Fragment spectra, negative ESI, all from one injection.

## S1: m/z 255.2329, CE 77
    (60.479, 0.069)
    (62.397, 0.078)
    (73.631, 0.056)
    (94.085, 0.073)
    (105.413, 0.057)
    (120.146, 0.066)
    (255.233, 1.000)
The ion is C16H31O2-. This scan alone may not settle the call. Eluted at 16.1 min.

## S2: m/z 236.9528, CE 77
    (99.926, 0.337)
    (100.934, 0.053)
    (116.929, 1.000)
Reads as inorganic or metal-containing ion. This scan alone may not settle the call. Estimated probability 0.78. Eluted at 16.1 min.

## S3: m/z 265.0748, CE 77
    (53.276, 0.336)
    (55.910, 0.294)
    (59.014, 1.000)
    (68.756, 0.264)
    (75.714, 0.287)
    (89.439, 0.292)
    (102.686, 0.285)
The ion is C10H17O6S-. This scan alone may not settle the call. Much of the strong signal is not assigned to this ion. Eluted at 16.1 min.

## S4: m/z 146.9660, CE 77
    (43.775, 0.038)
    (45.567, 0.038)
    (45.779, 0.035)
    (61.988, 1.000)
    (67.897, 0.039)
Reads as inorganic or metal-containing ion. This scan alone may not settle the call. Estimated probability 0.78. Eluted at 16.1 min.

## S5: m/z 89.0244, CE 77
    (41.003, 0.108) (C2HO-)
    (43.019, 0.344) (C2H3O-)
    (89.024, 1.000) (C3H5O3- precursor)
The ion is C3H5O3-. Estimated probability 1.00. Eluted at 16.1 min.

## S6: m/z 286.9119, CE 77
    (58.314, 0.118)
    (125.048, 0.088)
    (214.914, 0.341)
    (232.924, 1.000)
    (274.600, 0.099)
Reads as inorganic or metal-containing ion. This scan alone may not settle the call. Estimated probability 0.78. Eluted at 16.1 min.

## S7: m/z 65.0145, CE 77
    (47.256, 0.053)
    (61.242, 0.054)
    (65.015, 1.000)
Ion formula probably C3HN2-. This scan alone may not settle the call. Eluted at 16.1 min.

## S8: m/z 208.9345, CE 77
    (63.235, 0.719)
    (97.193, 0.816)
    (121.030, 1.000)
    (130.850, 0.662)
Ion formula probably C5H3Cl2N2OS-. This scan alone may not settle the call. Much of the strong signal is not assigned to this ion. Eluted at 16.1 min.

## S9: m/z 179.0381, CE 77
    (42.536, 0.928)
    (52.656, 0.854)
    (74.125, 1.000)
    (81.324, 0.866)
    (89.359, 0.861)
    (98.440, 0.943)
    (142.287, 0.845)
Ion formula probably C6H11O4S-. This scan alone may not settle the call. Much of the strong signal is not assigned to this ion. Eluted at 16.1 min.

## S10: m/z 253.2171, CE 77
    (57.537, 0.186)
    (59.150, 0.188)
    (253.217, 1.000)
The ion is C16H29O2-. This scan alone may not settle the call. The spectrum may be mixed. Eluted at 16.1 min.

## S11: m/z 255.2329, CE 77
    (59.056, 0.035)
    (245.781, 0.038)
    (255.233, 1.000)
The ion is C16H31O2-. This scan alone may not settle the call. Eluted at 16.1 min.

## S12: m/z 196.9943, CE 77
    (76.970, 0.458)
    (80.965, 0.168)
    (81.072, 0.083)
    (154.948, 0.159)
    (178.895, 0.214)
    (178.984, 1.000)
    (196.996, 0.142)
Reads as inorganic or metal-containing ion. Estimated probability 0.80. Eluted at 16.1 min.

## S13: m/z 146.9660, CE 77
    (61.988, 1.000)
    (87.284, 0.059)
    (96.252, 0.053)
Reads as inorganic or metal-containing ion. This scan alone may not settle the call. Estimated probability 0.78. Eluted at 16.1 min.

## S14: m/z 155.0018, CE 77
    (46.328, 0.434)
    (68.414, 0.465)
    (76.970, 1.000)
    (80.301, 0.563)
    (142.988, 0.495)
Ion formula probably C3H7O5S-. This scan alone may not settle the call. Eluted at 16.1 min.

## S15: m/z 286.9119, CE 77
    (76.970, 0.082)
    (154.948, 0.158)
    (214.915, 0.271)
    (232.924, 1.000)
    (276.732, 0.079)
Reads as inorganic or metal-containing ion. This scan alone may not settle the call. Estimated probability 0.78. Eluted at 16.2 min.

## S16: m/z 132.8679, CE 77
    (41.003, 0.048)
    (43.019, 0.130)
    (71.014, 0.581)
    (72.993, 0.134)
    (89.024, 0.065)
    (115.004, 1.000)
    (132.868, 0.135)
No confident formula. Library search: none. The spectrum may be mixed. Eluted at 16.2 min.

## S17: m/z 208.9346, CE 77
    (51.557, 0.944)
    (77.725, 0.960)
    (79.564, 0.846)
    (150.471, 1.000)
Ion formula probably C5H3Cl2N2OS-. This scan alone may not settle the call. Much of the strong signal is not assigned to this ion. Eluted at 16.2 min.

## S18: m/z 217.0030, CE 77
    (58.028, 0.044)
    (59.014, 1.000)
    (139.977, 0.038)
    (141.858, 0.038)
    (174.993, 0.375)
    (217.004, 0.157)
Mass differences fit C2H2O to 174.993. No confident formula. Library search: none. Eluted at 16.2 min.

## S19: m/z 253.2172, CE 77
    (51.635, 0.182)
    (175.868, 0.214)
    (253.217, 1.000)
The ion is C16H29O2-. This scan alone may not settle the call. The spectrum may be mixed. Eluted at 16.2 min.

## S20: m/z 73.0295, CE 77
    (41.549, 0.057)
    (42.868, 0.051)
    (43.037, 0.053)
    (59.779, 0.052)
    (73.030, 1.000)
Ion formula probably C3H5O2-. This scan alone may not settle the call. Eluted at 16.2 min.

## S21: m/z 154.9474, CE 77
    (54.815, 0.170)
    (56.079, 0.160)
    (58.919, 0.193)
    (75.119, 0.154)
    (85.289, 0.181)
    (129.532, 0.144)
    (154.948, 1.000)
Ion formula probably C2H3O4S2-. This scan alone may not settle the call. Much of the strong signal is not assigned to this ion. The spectrum may be mixed. Eluted at 16.2 min.

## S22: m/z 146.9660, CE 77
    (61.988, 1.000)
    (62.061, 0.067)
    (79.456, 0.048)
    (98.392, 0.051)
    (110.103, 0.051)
Reads as inorganic or metal-containing ion. This scan alone may not settle the call. Estimated probability 0.78. Eluted at 16.2 min.

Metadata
Mass spectrometer: Thermo Orbitrap Exploris 240
This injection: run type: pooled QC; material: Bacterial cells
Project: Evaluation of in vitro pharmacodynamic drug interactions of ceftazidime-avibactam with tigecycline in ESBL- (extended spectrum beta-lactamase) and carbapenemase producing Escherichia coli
